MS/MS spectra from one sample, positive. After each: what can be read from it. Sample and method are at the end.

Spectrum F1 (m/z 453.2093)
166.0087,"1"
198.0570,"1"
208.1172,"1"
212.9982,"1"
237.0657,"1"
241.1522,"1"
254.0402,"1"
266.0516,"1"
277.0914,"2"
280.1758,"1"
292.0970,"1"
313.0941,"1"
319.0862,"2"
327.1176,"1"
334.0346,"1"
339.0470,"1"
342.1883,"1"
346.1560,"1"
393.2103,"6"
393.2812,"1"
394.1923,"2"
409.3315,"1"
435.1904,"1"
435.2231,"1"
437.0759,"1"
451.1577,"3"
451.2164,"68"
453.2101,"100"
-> Best ion formula, uncertain: C18H38KO10+. This ion alone may not settle the call. Retention time: 46 s.

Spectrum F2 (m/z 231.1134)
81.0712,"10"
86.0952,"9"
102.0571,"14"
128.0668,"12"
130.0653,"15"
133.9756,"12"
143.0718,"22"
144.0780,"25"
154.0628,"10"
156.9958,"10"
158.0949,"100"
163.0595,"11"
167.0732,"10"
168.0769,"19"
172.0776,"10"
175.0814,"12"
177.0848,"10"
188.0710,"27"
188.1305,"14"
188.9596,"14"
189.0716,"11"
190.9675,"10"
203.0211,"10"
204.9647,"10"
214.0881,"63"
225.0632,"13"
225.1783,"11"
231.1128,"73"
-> Composition C13H15N2O2+; not identified further. Retention time: 54 s.

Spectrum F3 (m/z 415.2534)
87.0426,"12" (C4H7O2+)
89.0587,"97" (C4H9O2+ (piece *CCOCCO))
90.0616,"5"
91.0576,"3"
107.0709,"8" (C4H11O3+ (piece *OCCOCCO))
109.1037,"3"
127.1465,"3"
133.0855,"100" (C6H13O3+ (piece *CCOCCOCCO))
134.0873,"5"
155.8955,"4"
169.9304,"3"
170.1139,"3"
176.1061,"3"
177.1098,"31"
221.1374,"7" (C10H21O5+ (piece *CCOCCOCCOCCOCCO))
222.1437,"6"
237.0930,"4"
256.9843,"3"
268.1761,"3"
309.2024,"5"
315.0434,"3"
324.1020,"3"
327.2045,"10" (C14H31O8+ (piece *OCCOCCOCCOCCOCCOCCOCCO))
337.1504,"3"
359.9159,"3"
365.9391,"3"
371.2316,"19"
413.1837,"4"
-> Likely Nonaethylene glycol, OCCOCCOCCOCCOCCOCCOCCOCCOCCO (C18H38O10, [M+H]+). Likely class: Organooxygen compounds. Retention time: 38 s.
Ranked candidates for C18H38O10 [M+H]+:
Nonaethylene glycol, OCCOCCOCCOCCOCCOCCOCCOCCOCCO, p=82%
other, p=18%

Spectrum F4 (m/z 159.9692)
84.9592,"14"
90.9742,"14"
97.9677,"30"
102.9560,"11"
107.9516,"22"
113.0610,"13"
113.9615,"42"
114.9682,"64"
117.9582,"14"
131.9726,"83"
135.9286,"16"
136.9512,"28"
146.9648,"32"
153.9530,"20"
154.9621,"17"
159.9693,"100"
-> Reads as inorganic or metal-containing ion. Retention time: 86 s.

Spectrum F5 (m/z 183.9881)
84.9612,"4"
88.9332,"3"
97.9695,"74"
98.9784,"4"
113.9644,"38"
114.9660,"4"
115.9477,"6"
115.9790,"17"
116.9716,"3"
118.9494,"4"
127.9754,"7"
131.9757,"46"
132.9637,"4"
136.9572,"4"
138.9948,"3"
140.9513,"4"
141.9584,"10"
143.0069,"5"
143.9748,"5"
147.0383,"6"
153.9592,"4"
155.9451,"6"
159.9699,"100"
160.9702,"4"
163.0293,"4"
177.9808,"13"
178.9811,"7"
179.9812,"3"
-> Reads as inorganic or metal-containing ion. Retention time: 59 s.

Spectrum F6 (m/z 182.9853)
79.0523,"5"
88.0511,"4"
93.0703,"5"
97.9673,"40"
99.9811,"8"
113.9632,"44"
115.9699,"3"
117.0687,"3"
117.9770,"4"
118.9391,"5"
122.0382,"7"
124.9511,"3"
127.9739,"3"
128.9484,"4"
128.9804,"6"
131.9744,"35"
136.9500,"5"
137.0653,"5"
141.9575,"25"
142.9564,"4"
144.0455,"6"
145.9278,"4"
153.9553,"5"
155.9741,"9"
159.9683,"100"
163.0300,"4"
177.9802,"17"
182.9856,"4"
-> Reads as inorganic or metal-containing ion. Retention time: 52 s.

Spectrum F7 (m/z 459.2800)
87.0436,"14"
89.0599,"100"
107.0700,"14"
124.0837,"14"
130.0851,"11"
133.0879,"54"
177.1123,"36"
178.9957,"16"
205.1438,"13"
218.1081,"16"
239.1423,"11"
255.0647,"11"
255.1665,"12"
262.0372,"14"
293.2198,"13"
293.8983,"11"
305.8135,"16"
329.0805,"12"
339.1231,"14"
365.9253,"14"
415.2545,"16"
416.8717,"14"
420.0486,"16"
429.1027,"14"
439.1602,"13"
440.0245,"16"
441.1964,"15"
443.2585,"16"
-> Tentatively decaethylene glycol, OCCOCCOCCOCCOCCOCCOCCOCCOCCOCCO (C20H42O11, [M+H]+). Retention time: 98 s.

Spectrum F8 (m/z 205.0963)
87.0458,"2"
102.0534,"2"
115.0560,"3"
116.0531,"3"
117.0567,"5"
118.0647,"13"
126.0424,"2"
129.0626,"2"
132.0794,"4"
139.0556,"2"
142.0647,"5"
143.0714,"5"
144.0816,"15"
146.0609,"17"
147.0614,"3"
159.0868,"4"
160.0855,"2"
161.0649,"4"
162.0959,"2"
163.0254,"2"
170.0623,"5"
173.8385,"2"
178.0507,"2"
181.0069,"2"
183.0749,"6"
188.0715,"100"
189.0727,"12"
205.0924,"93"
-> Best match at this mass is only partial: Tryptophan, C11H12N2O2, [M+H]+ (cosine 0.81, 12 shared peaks). Ranked ion formulas (unconfirmed): C11H13N2O2+ 0.82. Top candidate: [M+H]+ of C11H12N2O2. Under C11H13N2O2+: assigned ions: 188.0715 C11H10NO2+, 146.0609 C9H8NO+, 144.0816 C10H10N+, 142.0647 C10H8N+, 118.0647 C8H8N+. Retention time: 39 s.

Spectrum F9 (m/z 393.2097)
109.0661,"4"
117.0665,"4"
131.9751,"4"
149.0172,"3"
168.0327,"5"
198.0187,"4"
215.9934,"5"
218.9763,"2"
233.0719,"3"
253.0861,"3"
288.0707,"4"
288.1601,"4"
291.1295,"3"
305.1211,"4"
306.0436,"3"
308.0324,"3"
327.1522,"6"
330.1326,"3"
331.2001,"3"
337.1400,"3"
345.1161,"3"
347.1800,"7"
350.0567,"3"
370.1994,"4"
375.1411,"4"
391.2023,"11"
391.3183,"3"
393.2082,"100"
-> Best ion formula, uncertain: C16H34NaO9+. This ion alone may not settle the call. Retention time: 64 s.

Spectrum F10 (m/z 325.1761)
77.0400,"16" (C6H5+)
83.0871,"15" (C6H11+)
96.0794,"11" (C6H10N+)
100.9882,"14" (C3HO4+)
110.0620,"19"
124.0767,"15" (C7H10NO+)
126.0901,"85" (C7H12NO+)
131.0735,"24"
136.0740,"38"
144.1394,"12" (C8H18NO+)
164.0689,"55"
167.0886,"14"
178.0804,"17"
181.0968,"12" (C9H13N2O2+)
182.0819,"100" (C9H12NO3+)
183.0801,"16" (C13H11O+)
192.8888,"15"
193.0265,"14"
215.0258,"15"
220.9544,"14"
224.0006,"15"
251.0466,"14"
261.9136,"19"
266.0486,"16"
271.9537,"27"
276.0716,"15"
282.7625,"17"
302.0844,"25"
-> Best ion formula, uncertain: C16H25N2O5+. This spectrum alone may not be enough to confirm it. Retention time: 96 s.

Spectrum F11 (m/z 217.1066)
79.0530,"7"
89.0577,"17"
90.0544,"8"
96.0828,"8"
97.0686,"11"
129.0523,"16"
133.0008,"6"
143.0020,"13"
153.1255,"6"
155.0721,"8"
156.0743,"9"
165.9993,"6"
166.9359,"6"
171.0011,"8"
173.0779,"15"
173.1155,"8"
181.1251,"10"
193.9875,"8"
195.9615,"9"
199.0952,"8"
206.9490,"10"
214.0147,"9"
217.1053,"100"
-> Best ion formula, uncertain: C9H14N4NaO+. A better scan would help confirm this. Retention time: 63 s.

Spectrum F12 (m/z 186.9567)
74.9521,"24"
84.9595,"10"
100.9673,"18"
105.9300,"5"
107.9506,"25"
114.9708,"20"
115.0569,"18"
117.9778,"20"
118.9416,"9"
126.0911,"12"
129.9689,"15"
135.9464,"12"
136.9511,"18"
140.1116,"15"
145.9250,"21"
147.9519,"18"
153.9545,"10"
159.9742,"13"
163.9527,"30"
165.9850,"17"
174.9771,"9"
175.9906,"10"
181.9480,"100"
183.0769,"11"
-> Reads as inorganic or metal-containing ion. A better scan would help confirm this. Retention time: 63 s.

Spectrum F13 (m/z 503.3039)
87.0444,"29" (C4H7O2+)
89.0590,"100" (C4H9O2+ (piece *CCOCCO))
90.0603,"9"
109.0336,"9"
129.0556,"10" (C6H9O3+)
133.0857,"82" (C6H13O3+ (piece *CCOCCOCCO))
151.0940,"8"
163.0336,"9"
165.0563,"10" (C9H9O3+)
177.1111,"51" (C8H17O4+ (piece *CCOCCOCCOCCO))
177.1322,"17"
201.1591,"9"
221.0699,"11"
227.2044,"10"
231.0102,"8"
234.0172,"11"
272.1430,"10"
307.1413,"11"
335.0160,"10"
371.2293,"8" (C16H35O9+ (piece *OCCOCCOCCOCCOCCOCCOCCOCCO))
401.9277,"8"
429.4391,"10"
443.9673,"16"
453.8078,"12"
459.2809,"49" (C20H43O11+ (loss of C2H4O))
460.2853,"11"
485.5239,"8"
500.2396,"15"
-> Likely undecaethylene glycol, OCCOCCOCCOCCOCCOCCOCCOCCOCCOCCOCCO (C22H46O12, [M+H]+). Likely class: Organooxygen compounds. Retention time: 70 s.
Ranked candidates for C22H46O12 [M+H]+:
undecaethylene glycol, OCCOCCOCCOCCOCCOCCOCCOCCOCCOCCOCCO, p=83%
other, p=17%

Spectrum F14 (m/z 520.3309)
89.0575,"62"
107.0692,"8" (C4H11O3+ (piece *OCCOCCO))
114.9700,"9"
117.0929,"9"
133.0854,"46" (C6H13O3+ (piece *CCOCCOCCO))
134.0896,"8"
155.9657,"8"
165.0764,"8" (C6H13O5+)
167.0360,"9"
177.1139,"35" (C8H17O4+ (piece *CCOCCOCCOCCO))
181.0591,"9"
195.0104,"9"
197.9918,"10"
209.1379,"9" (C9H21O5+ (piece *COCCOCCOCCOCCO))
223.1506,"8"
239.0917,"8" (C12H15O5+)
275.1500,"11" (C13H23O6+)
292.0179,"8"
371.2321,"8"
415.2544,"9" (C18H39O10+ (piece *OCCOCCOCCOCCOCCOCCOCCOCCOCCO))
456.5229,"10"
480.6751,"10"
484.2212,"9"
503.3077,"100" (C22H47O12+ (loss of NH3))
504.3072,"17"
505.3053,"12"
517.1387,"15"
520.3315,"24" (C22H50NO12+ (precursor))
-> Likely undecaethylene glycol, OCCOCCOCCOCCOCCOCCOCCOCCOCCOCCOCCO (C22H46O12, [M+NH4]+). Likely class: Organooxygen compounds. Retention time: 67 s.
Ranked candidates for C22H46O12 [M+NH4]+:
undecaethylene glycol, OCCOCCOCCOCCOCCOCCOCCOCCOCCOCCOCCO, p=85%
other, p=15%

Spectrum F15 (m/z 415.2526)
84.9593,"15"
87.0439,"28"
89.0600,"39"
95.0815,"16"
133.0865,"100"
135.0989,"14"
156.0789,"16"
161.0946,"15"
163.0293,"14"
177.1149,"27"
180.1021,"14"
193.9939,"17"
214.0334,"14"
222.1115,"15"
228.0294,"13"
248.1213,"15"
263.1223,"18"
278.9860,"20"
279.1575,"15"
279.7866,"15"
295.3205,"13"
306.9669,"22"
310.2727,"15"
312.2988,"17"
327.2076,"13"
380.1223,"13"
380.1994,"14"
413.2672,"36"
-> Tentatively Nonaethylene glycol, OCCOCCOCCOCCOCCOCCOCCOCCOCCO (C18H38O10, [M+H]+). Some main peaks are unassigned, so the spectrum may be mixed. Retention time: 85 s.

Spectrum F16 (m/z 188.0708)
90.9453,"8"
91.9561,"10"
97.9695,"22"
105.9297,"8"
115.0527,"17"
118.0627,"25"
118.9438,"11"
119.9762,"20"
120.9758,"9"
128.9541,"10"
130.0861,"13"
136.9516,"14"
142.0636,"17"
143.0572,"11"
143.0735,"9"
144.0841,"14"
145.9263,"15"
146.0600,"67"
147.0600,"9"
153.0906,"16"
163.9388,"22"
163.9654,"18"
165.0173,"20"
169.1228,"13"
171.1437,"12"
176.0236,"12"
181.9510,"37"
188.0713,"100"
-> Composition C11H10NO2+; not identified further. Some main peaks are unassigned, so the spectrum may be mixed. Retention time: 39 s.

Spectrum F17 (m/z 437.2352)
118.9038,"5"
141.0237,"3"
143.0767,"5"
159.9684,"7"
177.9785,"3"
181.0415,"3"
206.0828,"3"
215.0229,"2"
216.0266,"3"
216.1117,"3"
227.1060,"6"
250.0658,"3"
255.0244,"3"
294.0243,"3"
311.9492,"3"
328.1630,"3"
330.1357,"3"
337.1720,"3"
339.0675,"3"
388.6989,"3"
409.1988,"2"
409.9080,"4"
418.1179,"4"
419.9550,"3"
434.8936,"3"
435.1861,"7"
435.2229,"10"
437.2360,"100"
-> Best ion formula, uncertain: C18H38NaO10+. This ion alone may not settle the call. Retention time: 82 s.

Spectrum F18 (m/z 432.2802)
87.0434,"8" (C4H7O2+)
89.0591,"74" (C4H9O2+ (piece *CCOCCO))
103.0367,"4"
107.0687,"4"
108.0431,"4"
133.0867,"98" (C6H13O3+ (piece *CCOCCOCCO))
177.1114,"45" (C8H17O4+ (piece *CCOCCOCCOCCO))
178.1158,"4"
185.0814,"4"
221.1395,"18" (C10H21O5+ (piece *CCOCCOCCOCCOCCO))
227.0964,"4"
235.1813,"4"
239.1532,"6"
265.1656,"4"
269.1337,"3"
286.1770,"3"
299.1508,"4"
309.1906,"5"
327.2007,"12" (C14H31O8+ (piece *OCCOCCOCCOCCOCCOCCOCCO))
332.9306,"4"
371.2410,"4"
415.1623,"4"
415.2521,"100" (C18H39O10+ (loss of NH3))
416.2296,"4"
416.2618,"11"
417.2556,"4"
430.1908,"6"
432.2819,"11" (C18H42NO10+ (precursor))
-> Likely Nonaethylene glycol, OCCOCCOCCOCCOCCOCCOCCOCCOCCO (C18H38O10, [M+NH4]+). Retention time: 39 s.
Ranked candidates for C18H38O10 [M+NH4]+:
Nonaethylene glycol, OCCOCCOCCOCCOCCOCCOCCOCCOCCO, p=83%
other, p=17%

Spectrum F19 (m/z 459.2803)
87.0439,"10" (C4H7O2+)
88.0730,"7"
89.0586,"100" (C4H9O2+ (piece *CCOCCO))
89.0917,"7"
90.9297,"9"
107.0700,"11" (C4H11O3+ (piece *OCCOCCO))
119.0024,"10"
133.0866,"69" (C6H13O3+ (piece *CCOCCOCCO))
134.0875,"10"
160.9821,"7"
165.0986,"7"
174.0538,"9"
177.1111,"39" (C8H17O4+ (piece *CCOCCOCCOCCO))
194.9983,"7"
221.1324,"13" (C17H17+)
287.1572,"9"
310.9531,"8"
332.0301,"7"
344.0658,"7"
356.0182,"9"
371.1976,"9"
371.2350,"10"
385.2194,"7"
393.2101,"23" (C18H33O9+ (loss of C2H10O2))
410.1823,"12"
411.1834,"11"
457.2137,"10"
459.2764,"11" (C20H43O11+ (precursor))
-> Likely decaethylene glycol, OCCOCCOCCOCCOCCOCCOCCOCCOCCOCCO (C20H42O11, [M+H]+). Likely class: Organooxygen compounds. Retention time: 40 s.
Ranked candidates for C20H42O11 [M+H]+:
decaethylene glycol, OCCOCCOCCOCCOCCOCCOCCOCCOCCOCCO, p=79%
other, p=21%

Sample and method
Sample origin: Homo sapiens
Acquired on: maXis
Run details: method: maXis QTOF LC-MS
Project: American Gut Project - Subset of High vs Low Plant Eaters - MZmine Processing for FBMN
Keywords: Metabolomics, Feature Based Molecular Networking
MassIVE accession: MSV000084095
